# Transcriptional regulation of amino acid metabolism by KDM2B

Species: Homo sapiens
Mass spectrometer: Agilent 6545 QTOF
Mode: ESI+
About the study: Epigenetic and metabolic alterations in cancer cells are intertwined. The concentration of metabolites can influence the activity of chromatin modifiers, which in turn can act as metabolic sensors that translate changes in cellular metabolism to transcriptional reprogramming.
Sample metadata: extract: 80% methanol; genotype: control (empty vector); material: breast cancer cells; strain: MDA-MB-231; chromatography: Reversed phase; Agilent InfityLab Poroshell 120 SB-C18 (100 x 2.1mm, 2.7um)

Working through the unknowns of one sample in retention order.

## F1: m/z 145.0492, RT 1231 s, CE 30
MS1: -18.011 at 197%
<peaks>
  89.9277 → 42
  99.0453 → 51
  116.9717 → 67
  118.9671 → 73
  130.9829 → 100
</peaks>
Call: Ion formula C6H9O4+; adduct and structure open. This scan alone may not settle the call. Much of the strong signal is not assigned to this ion.

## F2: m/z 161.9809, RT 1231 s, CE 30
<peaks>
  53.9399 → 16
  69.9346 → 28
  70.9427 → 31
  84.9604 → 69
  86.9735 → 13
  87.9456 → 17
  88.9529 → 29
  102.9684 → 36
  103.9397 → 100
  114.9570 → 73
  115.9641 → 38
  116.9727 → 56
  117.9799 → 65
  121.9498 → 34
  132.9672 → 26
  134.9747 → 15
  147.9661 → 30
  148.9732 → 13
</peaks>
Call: Reads as inorganic or metal-containing ion. Estimated probability 0.80.

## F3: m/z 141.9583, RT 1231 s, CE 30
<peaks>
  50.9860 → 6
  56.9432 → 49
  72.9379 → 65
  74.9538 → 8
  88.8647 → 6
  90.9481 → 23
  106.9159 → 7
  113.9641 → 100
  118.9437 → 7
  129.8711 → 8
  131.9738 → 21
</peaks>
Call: Reads as inorganic or metal-containing ion. Estimated probability 0.80.

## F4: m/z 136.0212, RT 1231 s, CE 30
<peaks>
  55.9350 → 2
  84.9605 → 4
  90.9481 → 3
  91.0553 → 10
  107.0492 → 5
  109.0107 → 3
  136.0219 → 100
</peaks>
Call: Tentative composition C7H6NS+. This scan alone may not settle the call.

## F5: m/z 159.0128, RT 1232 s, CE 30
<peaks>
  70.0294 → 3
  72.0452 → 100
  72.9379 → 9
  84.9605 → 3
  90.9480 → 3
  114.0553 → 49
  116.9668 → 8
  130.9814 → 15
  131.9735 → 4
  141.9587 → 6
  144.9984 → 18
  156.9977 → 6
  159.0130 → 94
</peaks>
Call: Reads as inorganic or metal-containing ion. This scan alone may not settle the call. Estimated probability 0.78.

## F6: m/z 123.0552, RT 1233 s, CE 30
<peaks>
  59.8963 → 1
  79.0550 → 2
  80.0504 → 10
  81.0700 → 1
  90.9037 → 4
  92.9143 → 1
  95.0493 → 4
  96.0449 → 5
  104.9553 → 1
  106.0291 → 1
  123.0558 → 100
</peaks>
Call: [M+H]+ of C6H6N2O; best candidate, uncertain: Nicotinamide, NC(=O)c1cccnc1. Class: Pyridines and derivatives. Estimated probability 0.55.
Candidates for C6H6N2O [M+H]+, with the chance of each: 55% Nicotinamide, NC(=O)c1cccnc1 | 5% Isonicotinamide, NC(=O)c1ccncc1 | 40% not listed
Peaks: m/z 123.0558 C6H7N2O+ (precursor) | m/z 106.0291 C6H4NO+ (NH3 lost) | m/z 96.0449 C5H6NO+ (HCN lost) | m/z 80.0504 C5H6N+ (HNCO lost)

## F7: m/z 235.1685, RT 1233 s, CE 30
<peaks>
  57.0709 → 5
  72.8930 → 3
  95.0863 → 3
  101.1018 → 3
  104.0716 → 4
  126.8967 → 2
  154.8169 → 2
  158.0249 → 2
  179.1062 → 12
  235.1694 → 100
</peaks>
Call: Tentative composition C15H23O2+.

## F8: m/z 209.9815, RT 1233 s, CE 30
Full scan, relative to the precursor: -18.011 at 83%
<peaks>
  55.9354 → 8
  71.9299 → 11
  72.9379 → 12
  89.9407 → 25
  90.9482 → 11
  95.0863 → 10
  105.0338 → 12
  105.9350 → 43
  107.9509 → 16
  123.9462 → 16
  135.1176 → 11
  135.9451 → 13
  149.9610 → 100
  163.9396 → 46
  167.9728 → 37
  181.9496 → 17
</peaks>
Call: Reads as inorganic or metal-containing ion. Estimated probability 0.80.

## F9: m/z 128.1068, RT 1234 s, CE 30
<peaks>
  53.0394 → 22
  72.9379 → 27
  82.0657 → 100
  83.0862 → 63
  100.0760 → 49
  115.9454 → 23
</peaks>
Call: C7H14NO+; most likely C7H13NO as [M+H]+. No structure assigned. Estimated probability 0.76.
Candidates for C7H13NO [M+H]+, with the chance of each: 26% N-Cyclohexylformamide, O=CNC1CCCCC1 | 74% not listed
Peaks: m/z 100.0760 C5H10NO+ (C2H4 lost) | m/z 83.0862 C6H11+ (CH3NO lost) | m/z 82.0657 C5H8N+ (C2H6O lost) | m/z 53.0394 C4H5+ (C3H9NO lost)

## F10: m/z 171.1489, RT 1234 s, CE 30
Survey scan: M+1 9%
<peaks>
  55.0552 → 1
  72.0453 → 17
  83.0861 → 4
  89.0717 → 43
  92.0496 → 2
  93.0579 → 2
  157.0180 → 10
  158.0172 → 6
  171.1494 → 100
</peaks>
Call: [M+H]+ of C9H18N2O; best candidate, uncertain: 3-Cyclohexyl-1,1-dimethylurea, CN(C)C(=O)NC1CCCCC1. Estimated probability 0.64.
Candidates for C9H18N2O [M+H]+, with the chance of each: 64% 3-Cyclohexyl-1,1-dimethylurea, CN(C)C(=O)NC1CCCCC1 | 36% not listed
Peaks: m/z 171.1494 C9H19N2O+ (precursor) | m/z 92.0496 C6H6N+ (C3H13NO lost) | m/z 89.0717 C3H9N2O+ (C6H10 lost) | m/z 83.0861 C6H11+ (C3H8N2O lost) | m/z 72.0453 C3H6NO+ (C6H13N lost)

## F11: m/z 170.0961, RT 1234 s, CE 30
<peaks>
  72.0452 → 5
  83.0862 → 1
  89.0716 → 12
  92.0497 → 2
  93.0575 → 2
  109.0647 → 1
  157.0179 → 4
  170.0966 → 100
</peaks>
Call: Ion formula C12H12N+; adduct and structure open.

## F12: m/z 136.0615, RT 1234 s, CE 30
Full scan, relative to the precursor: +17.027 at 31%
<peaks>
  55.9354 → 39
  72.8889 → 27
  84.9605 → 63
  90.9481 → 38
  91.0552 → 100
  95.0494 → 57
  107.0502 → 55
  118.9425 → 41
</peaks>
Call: Tentative composition C5H6N5+.

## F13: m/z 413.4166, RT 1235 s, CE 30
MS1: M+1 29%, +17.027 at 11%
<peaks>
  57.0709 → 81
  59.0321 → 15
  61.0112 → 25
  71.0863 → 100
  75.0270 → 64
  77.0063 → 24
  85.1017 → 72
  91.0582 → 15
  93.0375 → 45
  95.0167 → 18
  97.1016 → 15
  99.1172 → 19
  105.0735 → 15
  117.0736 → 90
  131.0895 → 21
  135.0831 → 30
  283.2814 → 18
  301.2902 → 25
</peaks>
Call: Fragments with one fitting formula: 99.1172 C7H15+, 97.1016 C7H13+, 85.1017 C6H13+, 71.0863 C5H11+.

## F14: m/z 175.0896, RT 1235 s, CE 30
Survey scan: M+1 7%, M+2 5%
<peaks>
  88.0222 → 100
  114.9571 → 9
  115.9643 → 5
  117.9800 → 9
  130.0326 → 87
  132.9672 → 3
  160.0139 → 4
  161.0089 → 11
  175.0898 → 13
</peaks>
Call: C7H15N2OS+; most likely C7H14N2OS as [M+H]+. No structure assigned. Estimated probability 0.89.
Candidates for C7H14N2OS [M+H]+, with the chance of each: 36% N,N-dimethylmorpholine-4-carbothioamide, CN(C)C(=S)N1CCOCC1 | 64% not listed
Peaks: m/z 175.0898 C7H15N2OS+ (precursor) | m/z 130.0326 C5H8NOS+ (C2H7N lost) | m/z 88.0222 C3H6NS+ (C4H9NO lost)

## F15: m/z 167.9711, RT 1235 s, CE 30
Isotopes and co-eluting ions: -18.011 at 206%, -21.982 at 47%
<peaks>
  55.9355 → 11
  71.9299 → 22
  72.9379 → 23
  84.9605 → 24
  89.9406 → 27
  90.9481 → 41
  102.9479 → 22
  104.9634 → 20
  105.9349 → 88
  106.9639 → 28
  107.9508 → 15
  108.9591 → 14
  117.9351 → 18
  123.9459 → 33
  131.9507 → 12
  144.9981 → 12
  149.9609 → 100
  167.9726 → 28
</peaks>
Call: Reads as inorganic or metal-containing ion. Estimated probability 0.80.
